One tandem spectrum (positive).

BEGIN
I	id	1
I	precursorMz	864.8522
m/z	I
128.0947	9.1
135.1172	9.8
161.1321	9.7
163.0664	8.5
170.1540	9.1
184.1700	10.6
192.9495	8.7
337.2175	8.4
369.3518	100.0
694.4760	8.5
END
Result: No formula scored well. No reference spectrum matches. Eluted at 915 s. Energy setting: 21.

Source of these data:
Organism: Homo sapiens; human cytomegalovirus
Acquired on: Thermo Orbitrap Exploris 240
Sample metadata: method: positive mode, reversed phase C18; strain: primary human foreskin fibroblasts (HFF); treatment: HCMV infection with phosphonoacetic acid; dose: 100 ug/mL; material: cultured primary fibroblast cells; time: 72 hours post infection
Dataset: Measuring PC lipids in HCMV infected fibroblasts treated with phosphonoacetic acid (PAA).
